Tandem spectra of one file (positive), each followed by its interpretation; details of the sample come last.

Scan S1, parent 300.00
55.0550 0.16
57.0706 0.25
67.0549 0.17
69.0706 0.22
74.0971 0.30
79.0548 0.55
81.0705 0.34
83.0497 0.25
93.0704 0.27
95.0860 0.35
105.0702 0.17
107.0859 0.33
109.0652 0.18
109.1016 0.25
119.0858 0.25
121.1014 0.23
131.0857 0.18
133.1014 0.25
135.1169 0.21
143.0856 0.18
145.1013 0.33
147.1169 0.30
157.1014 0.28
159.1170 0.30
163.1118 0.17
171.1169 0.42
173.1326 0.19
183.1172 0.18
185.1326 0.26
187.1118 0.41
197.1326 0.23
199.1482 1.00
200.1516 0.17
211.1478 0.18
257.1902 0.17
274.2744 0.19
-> By mass alone: 95.0860 C7H11+, 93.0704 C7H9+, 83.0497 C5H7O+, 81.0705 C6H9+, 79.0548 C6H7+, 74.0971 C4H12N+. No confident formula. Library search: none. Eluted at 587 s.

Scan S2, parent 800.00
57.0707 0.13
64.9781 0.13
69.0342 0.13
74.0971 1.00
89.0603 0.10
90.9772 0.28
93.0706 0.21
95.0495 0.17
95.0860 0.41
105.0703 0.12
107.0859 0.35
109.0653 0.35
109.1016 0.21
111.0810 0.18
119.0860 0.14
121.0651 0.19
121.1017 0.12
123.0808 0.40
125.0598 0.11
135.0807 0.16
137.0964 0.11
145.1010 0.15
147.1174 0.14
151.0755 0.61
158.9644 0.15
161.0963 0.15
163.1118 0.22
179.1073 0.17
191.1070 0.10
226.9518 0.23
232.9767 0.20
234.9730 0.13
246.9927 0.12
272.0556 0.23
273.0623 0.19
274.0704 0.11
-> By mass alone: 163.1118 C11H15O+, 147.1174 C11H15+, 145.1010 C11H13+, 137.0964 C9H13O+, 135.0807 C9H11O+, 125.0598 C7H9O2+, 123.0808 C8H11O+, 121.1017 C9H13+, 121.0651 C8H9O+, 119.0860 C9H11+, 111.0810 C7H11O+, 109.1016 C8H13+, 109.0653 C7H9O+, 107.0859 C8H11+, 105.0703 C8H9+, 95.0860 C7H11+, 95.0495 C6H7O+, 89.0603 C4H9O2+, 74.0971 C4H12N+, 69.0342 C4H5O+. No confident formula. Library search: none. Eluted at 586 s.

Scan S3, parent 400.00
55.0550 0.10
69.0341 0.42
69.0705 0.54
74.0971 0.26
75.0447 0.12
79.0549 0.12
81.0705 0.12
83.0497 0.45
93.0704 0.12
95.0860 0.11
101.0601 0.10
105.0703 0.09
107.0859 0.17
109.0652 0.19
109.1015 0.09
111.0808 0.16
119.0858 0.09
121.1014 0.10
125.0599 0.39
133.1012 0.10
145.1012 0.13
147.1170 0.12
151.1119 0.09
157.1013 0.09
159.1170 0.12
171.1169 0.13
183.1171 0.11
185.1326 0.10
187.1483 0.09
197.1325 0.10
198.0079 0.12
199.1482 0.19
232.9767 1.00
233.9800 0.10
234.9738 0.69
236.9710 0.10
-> By mass alone: 171.1169 C13H15+, 159.1170 C12H15+, 157.1013 C12H13+, 151.1119 C10H15O+, 147.1170 C11H15+, 145.1012 C11H13+, 133.1012 C10H13+, 125.0599 C7H9O2+, 121.1014 C9H13+, 119.0858 C9H11+, 111.0808 C7H11O+, 109.1015 C8H13+, 109.0652 C7H9O+, 107.0859 C8H11+, 105.0703 C8H9+, 101.0601 C5H9O2+, 95.0860 C7H11+, 93.0704 C7H9+, 83.0497 C5H7O+, 81.0705 C6H9+, 79.0549 C6H7+, 75.0447 C3H7O2+, 74.0971 C4H12N+, 69.0705 C5H9+, 69.0341 C4H5O+. No confident formula. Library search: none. Eluted at 588 s.

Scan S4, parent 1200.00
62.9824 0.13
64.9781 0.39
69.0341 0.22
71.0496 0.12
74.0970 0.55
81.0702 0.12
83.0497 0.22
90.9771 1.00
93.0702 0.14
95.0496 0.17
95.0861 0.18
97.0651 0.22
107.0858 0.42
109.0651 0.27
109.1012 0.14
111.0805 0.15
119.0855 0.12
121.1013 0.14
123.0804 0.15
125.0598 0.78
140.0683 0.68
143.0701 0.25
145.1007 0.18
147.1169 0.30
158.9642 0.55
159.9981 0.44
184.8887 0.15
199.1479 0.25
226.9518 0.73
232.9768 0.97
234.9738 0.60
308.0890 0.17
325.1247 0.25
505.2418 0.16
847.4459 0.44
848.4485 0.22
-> By mass alone: 147.1169 C11H15+, 143.0701 C7H11O3+, 125.0598 C7H9O2+, 123.0804 C8H11O+, 121.1013 C9H13+, 119.0855 C9H11+, 111.0805 C7H11O+, 109.1012 C8H13+, 109.0651 C7H9O+, 107.0858 C8H11+, 97.0651 C6H9O+, 95.0861 C7H11+, 95.0496 C6H7O+, 93.0702 C7H9+, 83.0497 C5H7O+, 81.0702 C6H9+, 74.0970 C4H12N+, 71.0496 C4H7O+, 69.0341 C4H5O+. No confident formula. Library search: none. Eluted at 584 s.

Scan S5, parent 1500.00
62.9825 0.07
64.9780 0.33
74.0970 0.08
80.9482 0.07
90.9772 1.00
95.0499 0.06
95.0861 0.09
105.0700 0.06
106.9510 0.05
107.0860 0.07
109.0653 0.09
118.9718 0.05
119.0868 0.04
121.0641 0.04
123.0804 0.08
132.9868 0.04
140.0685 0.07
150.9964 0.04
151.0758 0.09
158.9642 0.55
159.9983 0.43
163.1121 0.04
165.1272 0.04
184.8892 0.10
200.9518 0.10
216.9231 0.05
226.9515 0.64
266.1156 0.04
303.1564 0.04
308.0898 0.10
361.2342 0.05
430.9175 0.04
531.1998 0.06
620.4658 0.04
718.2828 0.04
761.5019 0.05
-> By mass alone: 151.0758 C9H11O2+, 123.0804 C8H11O+, 109.0653 C7H9O+, 107.0860 C8H11+, 105.0700 C8H9+, 95.0861 C7H11+, 74.0970 C4H12N+. No confident formula. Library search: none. Eluted at 585 s.

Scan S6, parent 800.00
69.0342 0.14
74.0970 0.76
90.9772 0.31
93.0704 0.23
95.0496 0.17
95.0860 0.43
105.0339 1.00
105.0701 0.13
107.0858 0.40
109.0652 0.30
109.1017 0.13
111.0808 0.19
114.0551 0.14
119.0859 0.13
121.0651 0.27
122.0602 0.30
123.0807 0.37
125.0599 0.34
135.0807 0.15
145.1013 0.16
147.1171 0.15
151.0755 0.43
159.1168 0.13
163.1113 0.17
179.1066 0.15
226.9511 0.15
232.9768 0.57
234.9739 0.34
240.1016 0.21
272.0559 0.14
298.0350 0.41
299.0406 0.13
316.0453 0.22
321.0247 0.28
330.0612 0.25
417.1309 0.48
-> By mass alone: 159.1168 C12H15+, 147.1171 C11H15+, 145.1013 C11H13+, 135.0807 C9H11O+, 125.0599 C7H9O2+, 123.0807 C8H11O+, 122.0602 C7H8NO+, 121.0651 C8H9O+, 119.0859 C9H11+, 114.0551 C5H8NO2+, 111.0808 C7H11O+, 109.1017 C8H13+, 109.0652 C7H9O+, 107.0858 C8H11+, 105.0701 C8H9+, 95.0860 C7H11+, 95.0496 C6H7O+, 93.0704 C7H9+, 74.0970 C4H12N+, 69.0342 C4H5O+. No confident formula. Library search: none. Eluted at 584 s.

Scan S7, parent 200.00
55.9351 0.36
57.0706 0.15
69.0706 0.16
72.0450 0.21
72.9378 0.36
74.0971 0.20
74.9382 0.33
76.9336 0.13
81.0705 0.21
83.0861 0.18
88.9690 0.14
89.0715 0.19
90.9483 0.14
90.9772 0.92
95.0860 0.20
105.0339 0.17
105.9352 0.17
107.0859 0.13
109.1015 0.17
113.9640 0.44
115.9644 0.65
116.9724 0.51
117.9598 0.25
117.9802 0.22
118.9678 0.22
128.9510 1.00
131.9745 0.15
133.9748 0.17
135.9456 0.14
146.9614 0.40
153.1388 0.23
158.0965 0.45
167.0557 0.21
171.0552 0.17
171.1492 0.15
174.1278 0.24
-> No confident formula. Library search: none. Eluted at 585 s.

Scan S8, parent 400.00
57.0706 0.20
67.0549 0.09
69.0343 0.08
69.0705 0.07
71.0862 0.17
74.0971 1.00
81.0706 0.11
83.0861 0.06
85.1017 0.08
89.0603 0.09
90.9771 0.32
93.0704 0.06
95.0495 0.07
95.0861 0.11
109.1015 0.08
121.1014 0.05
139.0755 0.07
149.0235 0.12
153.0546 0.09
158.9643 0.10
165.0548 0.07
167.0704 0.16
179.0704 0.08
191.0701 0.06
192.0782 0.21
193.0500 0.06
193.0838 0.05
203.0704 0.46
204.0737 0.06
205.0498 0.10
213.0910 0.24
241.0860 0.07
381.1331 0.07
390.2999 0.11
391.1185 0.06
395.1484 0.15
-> By mass alone: 153.0546 C8H9O3+, 121.1014 C9H13+, 109.1015 C8H13+, 95.0861 C7H11+, 95.0495 C6H7O+, 93.0704 C7H9+, 89.0603 C4H9O2+, 85.1017 C6H13+, 83.0861 C6H11+, 81.0706 C6H9+, 74.0971 C4H12N+, 71.0862 C5H11+, 69.0705 C5H9+, 67.0549 C5H7+. No confident formula. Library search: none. Eluted at 585 s.

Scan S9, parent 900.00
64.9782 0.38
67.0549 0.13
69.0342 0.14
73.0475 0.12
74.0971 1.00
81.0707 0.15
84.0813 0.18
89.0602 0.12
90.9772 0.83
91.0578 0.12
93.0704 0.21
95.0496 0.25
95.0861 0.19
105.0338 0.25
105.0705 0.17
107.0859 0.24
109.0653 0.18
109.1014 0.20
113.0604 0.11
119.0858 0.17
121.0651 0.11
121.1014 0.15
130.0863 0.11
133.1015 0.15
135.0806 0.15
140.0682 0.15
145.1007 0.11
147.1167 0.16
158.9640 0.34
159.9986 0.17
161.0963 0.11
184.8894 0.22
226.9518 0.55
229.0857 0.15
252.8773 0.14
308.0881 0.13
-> By mass alone: 147.1167 C11H15+, 135.0806 C9H11O+, 133.1015 C10H13+, 130.0863 C6H12NO2+, 121.1014 C9H13+, 121.0651 C8H9O+, 119.0858 C9H11+, 113.0604 C6H9O2+, 109.1014 C8H13+, 109.0653 C7H9O+, 107.0859 C8H11+, 105.0705 C8H9+, 95.0861 C7H11+, 95.0496 C6H7O+, 93.0704 C7H9+, 89.0602 C4H9O2+, 84.0813 C5H10N+, 74.0971 C4H12N+, 67.0549 C5H7+. No confident formula. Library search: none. Eluted at 586 s.

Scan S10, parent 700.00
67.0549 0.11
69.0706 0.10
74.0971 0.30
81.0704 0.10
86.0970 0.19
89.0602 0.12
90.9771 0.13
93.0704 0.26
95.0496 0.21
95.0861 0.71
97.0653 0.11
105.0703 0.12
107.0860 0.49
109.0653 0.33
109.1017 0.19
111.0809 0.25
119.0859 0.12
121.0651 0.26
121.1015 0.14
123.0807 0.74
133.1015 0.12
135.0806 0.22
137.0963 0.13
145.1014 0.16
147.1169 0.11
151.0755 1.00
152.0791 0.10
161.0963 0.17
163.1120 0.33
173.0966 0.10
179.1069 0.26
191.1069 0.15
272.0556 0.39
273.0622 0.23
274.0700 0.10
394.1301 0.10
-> By mass alone: 163.1120 C11H15O+, 147.1169 C11H15+, 145.1014 C11H13+, 137.0963 C9H13O+, 135.0806 C9H11O+, 133.1015 C10H13+, 123.0807 C8H11O+, 121.1015 C9H13+, 121.0651 C8H9O+, 119.0859 C9H11+, 111.0809 C7H11O+, 109.1017 C8H13+, 109.0653 C7H9O+, 107.0860 C8H11+, 105.0703 C8H9+, 97.0653 C6H9O+, 95.0861 C7H11+, 95.0496 C6H7O+, 93.0704 C7H9+, 89.0602 C4H9O2+, 86.0970 C5H12N+, 81.0704 C6H9+, 74.0971 C4H12N+. No confident formula. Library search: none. Eluted at 586 s.

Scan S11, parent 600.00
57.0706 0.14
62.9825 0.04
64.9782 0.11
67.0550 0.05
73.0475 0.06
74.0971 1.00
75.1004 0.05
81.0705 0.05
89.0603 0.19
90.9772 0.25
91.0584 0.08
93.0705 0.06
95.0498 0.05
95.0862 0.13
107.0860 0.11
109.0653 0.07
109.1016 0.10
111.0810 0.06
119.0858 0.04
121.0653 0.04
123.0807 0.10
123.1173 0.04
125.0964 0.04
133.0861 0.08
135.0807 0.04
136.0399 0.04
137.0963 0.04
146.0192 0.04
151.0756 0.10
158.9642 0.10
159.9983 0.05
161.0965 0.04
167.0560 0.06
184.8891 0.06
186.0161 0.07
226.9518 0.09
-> By mass alone: 151.0756 C9H11O2+, 133.0861 C6H13O3+, 123.0807 C8H11O+, 111.0810 C7H11O+, 109.1016 C8H13+, 109.0653 C7H9O+, 107.0860 C8H11+, 95.0862 C7H11+, 95.0498 C6H7O+, 93.0705 C7H9+, 89.0603 C4H9O2+, 74.0971 C4H12N+. No confident formula. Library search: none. Eluted at 586 s.

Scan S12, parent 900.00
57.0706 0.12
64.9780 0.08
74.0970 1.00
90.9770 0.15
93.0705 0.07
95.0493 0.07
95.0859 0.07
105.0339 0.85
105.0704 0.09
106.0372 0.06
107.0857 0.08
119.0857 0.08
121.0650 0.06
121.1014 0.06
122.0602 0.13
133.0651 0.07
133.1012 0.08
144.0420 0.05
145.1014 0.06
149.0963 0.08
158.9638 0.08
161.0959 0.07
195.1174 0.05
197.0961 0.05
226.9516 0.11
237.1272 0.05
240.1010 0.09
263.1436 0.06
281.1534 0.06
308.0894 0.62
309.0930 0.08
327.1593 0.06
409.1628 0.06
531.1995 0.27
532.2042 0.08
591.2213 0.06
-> By mass alone: 161.0959 C11H13O+, 149.0963 C10H13O+, 145.1014 C11H13+, 133.1012 C10H13+, 122.0602 C7H8NO+, 121.1014 C9H13+, 121.0650 C8H9O+, 119.0857 C9H11+, 107.0857 C8H11+, 105.0704 C8H9+, 95.0859 C7H11+, 95.0493 C6H7O+, 93.0705 C7H9+, 74.0970 C4H12N+. No confident formula. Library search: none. Eluted at 584 s.

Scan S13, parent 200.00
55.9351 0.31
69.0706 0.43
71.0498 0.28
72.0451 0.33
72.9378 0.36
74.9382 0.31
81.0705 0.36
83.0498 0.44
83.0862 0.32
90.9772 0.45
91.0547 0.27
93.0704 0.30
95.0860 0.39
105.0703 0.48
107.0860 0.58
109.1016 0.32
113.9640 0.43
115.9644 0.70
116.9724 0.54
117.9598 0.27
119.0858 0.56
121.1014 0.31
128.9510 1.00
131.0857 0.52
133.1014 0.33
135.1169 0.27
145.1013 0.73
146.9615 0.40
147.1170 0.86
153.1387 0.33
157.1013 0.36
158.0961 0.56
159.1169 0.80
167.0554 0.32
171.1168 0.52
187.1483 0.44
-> No confident formula. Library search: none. Eluted at 587 s.

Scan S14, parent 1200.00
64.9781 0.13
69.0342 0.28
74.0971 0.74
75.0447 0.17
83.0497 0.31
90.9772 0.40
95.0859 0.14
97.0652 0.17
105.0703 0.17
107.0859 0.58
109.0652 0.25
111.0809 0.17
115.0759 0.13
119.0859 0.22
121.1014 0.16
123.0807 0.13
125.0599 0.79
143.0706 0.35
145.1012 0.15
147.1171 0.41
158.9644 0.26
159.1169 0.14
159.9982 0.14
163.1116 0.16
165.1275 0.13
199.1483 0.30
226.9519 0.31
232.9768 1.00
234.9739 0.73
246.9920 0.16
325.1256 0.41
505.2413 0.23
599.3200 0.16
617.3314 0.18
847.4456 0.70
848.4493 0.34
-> By mass alone: 165.1275 C11H17O+, 163.1116 C11H15O+, 159.1169 C12H15+, 147.1171 C11H15+, 145.1012 C11H13+, 143.0706 C7H11O3+, 125.0599 C7H9O2+, 123.0807 C8H11O+, 121.1014 C9H13+, 119.0859 C9H11+, 115.0759 C6H11O2+, 111.0809 C7H11O+, 109.0652 C7H9O+, 107.0859 C8H11+, 105.0703 C8H9+, 97.0652 C6H9O+, 95.0859 C7H11+, 83.0497 C5H7O+, 75.0447 C3H7O2+, 74.0971 C4H12N+, 69.0342 C4H5O+. No confident formula. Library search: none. Eluted at 587 s.

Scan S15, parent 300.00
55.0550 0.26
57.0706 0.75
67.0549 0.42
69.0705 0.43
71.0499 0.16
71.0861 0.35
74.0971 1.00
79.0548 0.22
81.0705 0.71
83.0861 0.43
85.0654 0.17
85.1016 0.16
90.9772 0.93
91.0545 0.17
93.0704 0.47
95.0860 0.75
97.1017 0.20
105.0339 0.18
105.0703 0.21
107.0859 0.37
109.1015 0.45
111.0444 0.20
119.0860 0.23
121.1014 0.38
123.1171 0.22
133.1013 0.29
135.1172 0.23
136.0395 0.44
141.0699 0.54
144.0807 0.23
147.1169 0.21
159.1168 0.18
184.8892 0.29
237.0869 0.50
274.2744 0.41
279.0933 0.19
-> By mass alone: 97.1017 C7H13+, 95.0860 C7H11+, 93.0704 C7H9+, 91.0545 C7H7+, 85.1016 C6H13+, 85.0654 C5H9O+, 83.0861 C6H11+, 81.0705 C6H9+, 79.0548 C6H7+, 74.0971 C4H12N+, 71.0861 C5H11+, 69.0705 C5H9+, 67.0549 C5H7+. No confident formula. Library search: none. Eluted at 585 s.

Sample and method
MS platform: Q Exactive HF
Preparation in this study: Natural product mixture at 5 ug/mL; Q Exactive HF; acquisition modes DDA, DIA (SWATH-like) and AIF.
Method: data-independent acquisition (DIA/SWATH), Q Exactive HF
Material: mixture of natural product standards
Dose: 5 ug/mL
Run type: standard
Project: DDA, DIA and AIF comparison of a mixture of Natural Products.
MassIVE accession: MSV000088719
